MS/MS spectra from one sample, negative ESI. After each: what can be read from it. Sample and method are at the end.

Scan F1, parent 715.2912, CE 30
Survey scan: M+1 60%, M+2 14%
>10%: 135.0455 [C8H7O2-], 177.0927 [C11H13O2-], 196.1581, 227.0728 [C14H11O3-], 253.2182 [C16H29O2-], 255.2333, 267.2341, 279.2326, 280.2373, 281.2483, 295.1342 [C19H19O3-], 309.1136 [C19H17O4-], 339.1996, 375.1610 [C24H23O4-], 427.1552 [C27H23O5-], 495.1802 [C31H27O6-], 537.1924 [C33H29O7-], 601.0421.
Interpretation: [M-H]- of C44H44O9; a weak lead is Mulberrofuran T, CC(C)=CCc1c(O)ccc(C(=O)C2C(c3c(O)cc(-c4cc5ccc(O)c(CC=C(C)C)c5o4)cc3O)C=C(C)CC2c2ccc(O)cc2O)c1O or something close to it. Class: 2-arylbenzofuran flavonoids. (p = 0.52). Retention 354 s.
Chance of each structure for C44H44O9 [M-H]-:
Mulberrofuran T, CC(C)=CCc1c(O)ccc(C(=O)C2C(c3c(O)cc(-c4cc5ccc(O)c(CC=C(C)C)c5o4)cc3O)C=C(C)CC2c2ccc(O)cc2O)c1O: 13%
not listed: 87%

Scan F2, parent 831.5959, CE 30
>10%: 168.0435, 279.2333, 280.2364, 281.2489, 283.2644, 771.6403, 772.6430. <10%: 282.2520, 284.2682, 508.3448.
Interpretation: Ion formula C45H85NO10P-; adduct and structure open. Class: Glycerophospholipids. The selected precursor is its M+1 isotope peak. (p = 0.97) The spectrum may be mixed. Retention 356 s.

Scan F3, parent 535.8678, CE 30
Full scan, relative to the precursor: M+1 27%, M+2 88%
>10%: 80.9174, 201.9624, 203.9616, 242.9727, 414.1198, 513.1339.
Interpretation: Likely inorganic or metal-containing ion. (p = 0.65). Retention 357 s.

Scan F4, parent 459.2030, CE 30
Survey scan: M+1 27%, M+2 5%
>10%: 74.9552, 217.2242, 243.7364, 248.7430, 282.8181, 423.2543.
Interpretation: Tentative composition C25H31O8-. A better scan would help confirm this. Much of the strong signal is not assigned to this ion. Retention 362 s.

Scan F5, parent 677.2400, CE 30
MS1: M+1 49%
>10%: 109.0299 [C6H5O2-], 135.0453 [C8H7O2-], 161.0247 [C9H5O3-], 175.0768 [C11H11O2-], 177.0921 [C11H13O2-], 227.0712 [C14H11O3-], 241.2165, 253.0514 [C15H9O4-], 255.2352, 271.0631 [C15H11O5-], 337.1099 [C20H17O5-], 363.0880 [C21H15O6-], 371.0915, 481.1299 [C29H21O7-], 499.1428 [C29H23O8-]. <10%: 389.1038 [C23H17O6-], 405.1730 [C25H25O5-], 497.2069.
Interpretation: [M-H]- of C40H38O10; a weak lead is CC(C)=CCc1c(O)ccc(C(=O)C2C(c3c(O)ccc(C(=O)C=Cc4ccc(O)cc4O)c3O)C=C(C)CC2c2ccc(O)cc2O)c1O or something close to it. (p = 0.50). Retention 369 s.
Chance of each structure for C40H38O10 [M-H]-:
CC(C)=CCc1c(O)ccc(C(=O)C2C(c3c(O)ccc(C(=O)C=Cc4ccc(O)cc4O)c3O)C=C(C)CC2c2ccc(O)cc2O)c1O: 6%
CC(C)=CCc1c(O)ccc(C(=O)C2C(c3c(O)ccc(C4CC(=O)c5ccc(O)cc5O4)c3O)C=C(C)CC2c2ccc(O)cc2O)c1O: 6%
not listed: 88%

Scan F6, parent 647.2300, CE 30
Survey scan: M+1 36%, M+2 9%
>10%: 109.0300 [C6H5O2-], 177.0924 [C11H13O2-], 227.0716 [C14H11O3-], 241.0508 [C14H9O4-], 359.0930 [C22H15O5-], 388.9678, 469.1300 [C28H21O7-]. <10%: 175.0776, 219.1033 [C13H15O3-], 255.2326, 295.1334, 307.0992 [C19H15O4-], 346.9206, 360.0968, 451.1225, 461.0092, 519.1816 [C33H27O6-], 629.2210 [C39H33O8- (H2O lost)].
Interpretation: Tentative composition C39H35O9-. Class: 2-arylbenzofuran flavonoids. (p = 0.83). Retention 370 s.
Chance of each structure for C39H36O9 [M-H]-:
sorocenol H, CC(C)=CCc1c(O)ccc(C(=O)C2C(c3c(O)cc(-c4cc5ccc(O)cc5o4)cc3O)C=C(C)CC2c2ccc(O)cc2O)c1O: 19%
CC(C)=CCc1c(O)ccc(C(=O)C2CC(c3c(O)cc(-c4cc5ccc(O)cc5o4)cc3O)C=C(C)C2c2ccc(O)cc2O)c1O: 10%
CC(C)=CCc1c(O)ccc(C(=O)C2C(c3ccc(O)cc3O)CC3(C)CC2c2c(O)cc(-c4cc5ccc(O)cc5o4)cc2O3)c1O: 8%
CC(C)=CCc1c(O)ccc(C2CC(C)=CC(c3cc4cc(-c5cc(O)cc(O)c5)oc4cc3O)C2C(=O)c2ccc(O)cc2O)c1O: 3%
not listed: 60%

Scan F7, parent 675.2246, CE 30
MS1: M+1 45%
>10%: 109.0298 [C6H5O2-], 110.9853, 135.0455 [C8H7O2-], 152.9963, 161.0246 [C9H5O3-], 175.0768 [C11H11O2-], 217.0870 [C13H13O3-], 227.0715 [C14H11O3-], 255.2334, 256.2378, 319.1001, 337.1079 [C20H17O5-], 371.0933 [C23H15O5-], 385.1464 [C25H21O4-], 481.1347, 495.1801 [C31H27O6-], 499.1429 [C29H23O8-], 513.1934 [C31H29O7-].
Interpretation: Tentative composition C40H35O10-. (p = 0.85). Retention 376 s.

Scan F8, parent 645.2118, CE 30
>10%: 109.0299 [C6H5O2-], 135.0457 [C8H7O2-], 175.0770 [C11H11O2-], 217.0878 [C13H13O3-], 227.0717 [C14H11O3-], 241.0515 [C14H9O4-], 307.0997 [C19H15O4-], 359.0941 [C22H15O5-], 399.0837, 419.0905, 469.1290 [C28H21O7-], 479.1090, 517.1711, 627.2054 [C39H31O8- (H2O lost)], 627.5188. <10%: 385.1442 [C25H21O4-], 439.1074, 465.1398.
Interpretation: C39H33O9-; most likely C39H34O9 as [M-H]-. No structure assigned. (p = 0.84) The spectrum may be mixed. Retention 377 s.
Chance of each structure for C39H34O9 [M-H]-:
CC1=CC(c2c(O)cc(-c3cc4ccc(O)cc4o3)cc2O)C(C(=O)c2ccc3c(c2O)C=CC(C)(C)O3)C(c2ccc(O)cc2O)C1: 32%
CC1=CC(c2c(O)cc(-c3cc4ccc(O)cc4o3)cc2O)C(C(=O)c2cc3c(cc2O)C=CC(C)(C)O3)C(c2ccc(O)cc2O)C1: 5%
not listed: 63%

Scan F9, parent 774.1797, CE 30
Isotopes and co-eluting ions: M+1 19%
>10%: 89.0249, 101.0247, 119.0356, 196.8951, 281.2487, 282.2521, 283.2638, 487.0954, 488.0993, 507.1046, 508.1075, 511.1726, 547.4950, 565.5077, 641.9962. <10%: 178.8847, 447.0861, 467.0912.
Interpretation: No confident formula. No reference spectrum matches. Retention 388 s.

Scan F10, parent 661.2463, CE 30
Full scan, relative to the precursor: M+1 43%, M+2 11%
>10%: 177.0923 [C11H13O2-], 241.0510 [C14H9O4-], 359.0928 [C22H15O5-], 483.1445 [C29H23O7-], 511.1691. <10%: 108.0225, 123.0454, 241.2188, 305.0840 [C19H13O4-], 307.0983 [C19H15O4-], 360.0976, 441.1365, 643.2384 [C40H35O8- (H2O lost)].
Interpretation: Tentative composition C40H37O9-. Class: 2-arylbenzofuran flavonoids. (p = 0.84). Retention 392 s.
Chance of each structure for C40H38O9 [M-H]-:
C=CC(C)(C)c1cc2c(cc1O)OCC(c1cc(-c3oc4cc(O)ccc4c3C(=O)c3cc(C(C)(C)C=C)c(O)cc3O)c(O)cc1O)C2: 14%
not listed: 86%

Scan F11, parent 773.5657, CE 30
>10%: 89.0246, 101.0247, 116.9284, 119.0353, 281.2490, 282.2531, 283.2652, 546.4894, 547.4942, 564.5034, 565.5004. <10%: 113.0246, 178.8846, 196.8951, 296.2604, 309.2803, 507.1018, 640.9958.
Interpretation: Likely the lipid HexCer 35:2;O3 (C41H77NO9, [M+HCOO]-). The selected precursor is its M+1 isotope peak. (p = 0.77) The spectrum may be mixed. Retention 403 s.

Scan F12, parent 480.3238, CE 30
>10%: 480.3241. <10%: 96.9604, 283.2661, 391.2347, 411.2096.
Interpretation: Tentative composition C28H47O4S-. The selected precursor is its M+1 isotope peak. Retention 406 s.

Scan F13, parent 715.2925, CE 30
>10%: 109.0296 [C6H5O2-], 177.0925 [C11H13O2-], 227.0717 [C14H11O3-], 253.2179 [C16H29O2-], 255.2336, 279.2335, 281.2490, 309.1139 [C19H17O4-], 427.1556 [C27H23O5-], 428.1600, 668.6204. <10%: 175.0766 [C11H11O2-], 267.2332, 280.2358, 369.3378, 537.1921 [C33H29O7-], 669.6259, 697.2793 [C44H41O8- (H2O lost)].
Interpretation: [M-H]- of C44H44O9; a weak lead is Mulberrofuran T, CC(C)=CCc1c(O)ccc(C(=O)C2C(c3c(O)cc(-c4cc5ccc(O)c(CC=C(C)C)c5o4)cc3O)C=C(C)CC2c2ccc(O)cc2O)c1O or something close to it. Class: 2-arylbenzofuran flavonoids. (p = 0.52) The spectrum may be mixed. Retention 407 s.
Chance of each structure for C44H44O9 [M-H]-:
Mulberrofuran T, CC(C)=CCc1c(O)ccc(C(=O)C2C(c3c(O)cc(-c4cc5ccc(O)c(CC=C(C)C)c5o4)cc3O)C=C(C)CC2c2ccc(O)cc2O)c1O: 20%
not listed: 80%

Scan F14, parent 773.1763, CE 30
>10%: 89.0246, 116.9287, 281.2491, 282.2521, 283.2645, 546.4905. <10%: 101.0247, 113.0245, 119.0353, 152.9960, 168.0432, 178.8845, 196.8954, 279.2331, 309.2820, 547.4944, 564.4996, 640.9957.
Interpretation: No confident formula. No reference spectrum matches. The spectrum may be mixed. Retention 409 s.

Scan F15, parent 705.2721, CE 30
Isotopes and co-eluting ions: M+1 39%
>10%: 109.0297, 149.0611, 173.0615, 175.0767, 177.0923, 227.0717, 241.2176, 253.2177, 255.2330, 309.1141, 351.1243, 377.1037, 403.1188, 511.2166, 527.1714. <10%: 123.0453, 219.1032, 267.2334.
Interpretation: Tentative formulas, best first: C42H41O10- (score 0.73, explains 93%). If right, neutral C42H42O10, [M-H]-. If C42H41O10-: main product ions: 527.1714 C31H27O8-, 403.1188 C24H19O6-, 377.1037 C22H17O6-, 351.1243 C21H19O5-, 309.1141 C19H17O4-, 227.0717 C14H11O3-, 219.1032 C13H15O3-, 177.0923 C11H13O2-, 175.0767 C11H11O2-, 173.0615 C11H9O2-, 149.0611 C9H9O2-, 123.0453 C7H7O2-, 109.0297 C6H5O2-. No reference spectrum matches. Retention 416 s.

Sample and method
Mass spectrometer: Thermo Orbitrap Exploris 120
Strain: isolate D73
Material: sterilized milk culture
Method: negative ion mode
Group: psychrophile
Treatment: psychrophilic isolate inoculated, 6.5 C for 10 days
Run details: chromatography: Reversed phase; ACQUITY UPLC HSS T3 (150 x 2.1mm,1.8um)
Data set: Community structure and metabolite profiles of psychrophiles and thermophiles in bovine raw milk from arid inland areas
